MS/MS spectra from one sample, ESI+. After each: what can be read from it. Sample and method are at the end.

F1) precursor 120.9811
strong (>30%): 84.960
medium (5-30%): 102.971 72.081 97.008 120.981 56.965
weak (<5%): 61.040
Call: Reads as inorganic or metal-containing ion. It comes off at 1.1 min.

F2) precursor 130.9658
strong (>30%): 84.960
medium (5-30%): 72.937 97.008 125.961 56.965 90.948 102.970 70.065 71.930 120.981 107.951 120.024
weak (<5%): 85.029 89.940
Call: Reads as inorganic or metal-containing ion. It comes off at 1.1 min.

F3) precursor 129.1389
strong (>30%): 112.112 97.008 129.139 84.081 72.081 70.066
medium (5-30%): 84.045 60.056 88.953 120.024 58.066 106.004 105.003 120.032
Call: C7H17N2+; most likely C7H16N2 as [M+H]+. No structure assigned. It comes off at 1.0 min.
Peaks: 58.066 C3H8N+ loss of C4H9N; 70.066 C4H8N+ loss of C3H9N; 72.081 C4H10N+ loss of C3H7N; 84.081 C5H10N+ loss of C2H7N; 112.112 C7H14N+ loss of NH3; 129.139 C7H17N2+ (precursor)

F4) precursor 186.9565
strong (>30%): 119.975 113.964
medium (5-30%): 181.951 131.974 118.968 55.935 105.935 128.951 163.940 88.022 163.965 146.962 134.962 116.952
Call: Reads as inorganic or metal-containing ion. It comes off at 1.1 min.

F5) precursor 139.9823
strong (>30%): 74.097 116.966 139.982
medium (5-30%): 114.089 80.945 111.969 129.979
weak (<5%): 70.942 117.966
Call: Reads as inorganic or metal-containing ion. It comes off at 1.2 min.

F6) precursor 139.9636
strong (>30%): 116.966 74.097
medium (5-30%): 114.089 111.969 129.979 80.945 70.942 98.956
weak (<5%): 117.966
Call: Reads as inorganic or metal-containing ion. It comes off at 1.2 min.

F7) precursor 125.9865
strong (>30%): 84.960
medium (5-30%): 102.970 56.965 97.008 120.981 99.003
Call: Reads as inorganic or metal-containing ion. It comes off at 1.3 min.

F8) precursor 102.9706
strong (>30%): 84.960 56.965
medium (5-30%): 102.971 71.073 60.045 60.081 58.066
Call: Reads as inorganic or metal-containing ion. It comes off at 1.0 min.

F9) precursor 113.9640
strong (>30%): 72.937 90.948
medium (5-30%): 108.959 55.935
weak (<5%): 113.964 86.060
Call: Likely iron adduct ion: FeC2H4NO+. It comes off at 1.2 min.

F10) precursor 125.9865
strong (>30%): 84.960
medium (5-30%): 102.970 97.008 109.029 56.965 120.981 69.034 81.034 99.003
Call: Likely calcium adduct ion: CaC3H4NO2+. It comes off at 0.9 min.

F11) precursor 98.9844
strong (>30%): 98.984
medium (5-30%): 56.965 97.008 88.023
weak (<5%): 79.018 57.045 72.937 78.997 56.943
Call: Ion formula probably C2H4KO2+. This spectrum alone may not be enough to confirm it. It comes off at 1.2 min.

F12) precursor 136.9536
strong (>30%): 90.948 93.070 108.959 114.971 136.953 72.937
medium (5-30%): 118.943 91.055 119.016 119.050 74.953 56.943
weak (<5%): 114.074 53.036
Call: Reads as inorganic or metal-containing ion. It comes off at 1.3 min.

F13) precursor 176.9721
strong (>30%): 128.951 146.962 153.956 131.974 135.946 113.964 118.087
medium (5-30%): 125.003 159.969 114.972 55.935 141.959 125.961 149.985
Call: Reads as inorganic or metal-containing ion. It comes off at 0.9 min.

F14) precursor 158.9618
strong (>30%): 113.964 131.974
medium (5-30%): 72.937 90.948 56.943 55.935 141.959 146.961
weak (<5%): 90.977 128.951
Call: Reads as inorganic or metal-containing ion. It comes off at 1.2 min.

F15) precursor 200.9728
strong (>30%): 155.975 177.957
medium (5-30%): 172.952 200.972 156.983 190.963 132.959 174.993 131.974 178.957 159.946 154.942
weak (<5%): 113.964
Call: Reads as inorganic or metal-containing ion. It comes off at 1.1 min.

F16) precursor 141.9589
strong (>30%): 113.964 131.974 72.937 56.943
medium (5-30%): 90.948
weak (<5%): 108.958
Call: Reads as inorganic or metal-containing ion. It comes off at 1.2 min.

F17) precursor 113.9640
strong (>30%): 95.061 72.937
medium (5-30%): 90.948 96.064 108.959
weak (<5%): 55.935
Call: Likely iron adduct ion: FeC2H4NO+. A better scan would help confirm this. It comes off at 1.3 min.

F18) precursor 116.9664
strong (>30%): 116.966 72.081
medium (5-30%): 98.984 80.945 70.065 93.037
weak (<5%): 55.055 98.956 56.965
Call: Reads as inorganic or metal-containing ion. A better scan would help confirm this. It comes off at 1.2 min.

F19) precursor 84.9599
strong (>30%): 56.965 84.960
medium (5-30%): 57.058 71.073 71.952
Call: Reads as inorganic or metal-containing ion. It comes off at 1.1 min.

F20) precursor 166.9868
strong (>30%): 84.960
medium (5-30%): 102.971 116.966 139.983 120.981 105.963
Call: Reads as inorganic or metal-containing ion. It comes off at 1.0 min.

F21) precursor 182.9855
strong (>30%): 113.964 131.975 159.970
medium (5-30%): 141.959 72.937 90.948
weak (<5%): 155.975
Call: Reads as inorganic or metal-containing ion. It comes off at 1.3 min.

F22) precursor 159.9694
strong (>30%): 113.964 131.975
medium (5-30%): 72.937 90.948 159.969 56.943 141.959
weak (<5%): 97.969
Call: Reads as inorganic or metal-containing ion. It comes off at 1.4 min.

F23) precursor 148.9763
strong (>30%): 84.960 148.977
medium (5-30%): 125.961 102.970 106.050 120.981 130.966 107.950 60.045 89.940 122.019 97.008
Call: Reads as inorganic or metal-containing ion. It comes off at 1.1 min.

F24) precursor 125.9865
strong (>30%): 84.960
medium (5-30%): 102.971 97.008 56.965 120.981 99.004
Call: Reads as inorganic or metal-containing ion. It comes off at 1.1 min.

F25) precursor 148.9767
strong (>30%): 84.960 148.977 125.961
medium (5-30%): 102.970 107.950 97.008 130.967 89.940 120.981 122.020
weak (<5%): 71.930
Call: Reads as inorganic or metal-containing ion. It comes off at 1.3 min.

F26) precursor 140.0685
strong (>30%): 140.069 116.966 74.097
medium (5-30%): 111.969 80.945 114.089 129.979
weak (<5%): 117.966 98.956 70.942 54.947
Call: Reads as inorganic or metal-containing ion. It comes off at 1.0 min.

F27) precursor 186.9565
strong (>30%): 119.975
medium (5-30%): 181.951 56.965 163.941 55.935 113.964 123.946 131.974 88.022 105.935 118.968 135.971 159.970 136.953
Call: Reads as inorganic or metal-containing ion. It comes off at 1.3 min.

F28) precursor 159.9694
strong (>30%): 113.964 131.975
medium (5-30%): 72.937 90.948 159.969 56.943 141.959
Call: Reads as inorganic or metal-containing ion. It comes off at 1.2 min.

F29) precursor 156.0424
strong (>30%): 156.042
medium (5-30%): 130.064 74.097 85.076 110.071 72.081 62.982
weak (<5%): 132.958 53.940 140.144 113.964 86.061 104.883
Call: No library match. Formula: undetermined. It comes off at 1.1 min.

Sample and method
Run type: pooled QC
Method: positive mode, data-dependent MS2, Q Exactive
Data set: Metabolomics Workbench ST000288 - GNPS - Metabolomic profiling of AML Cell Lines
Keywords: Metabolomics Workbench, ST000288, In vitro study
MassIVE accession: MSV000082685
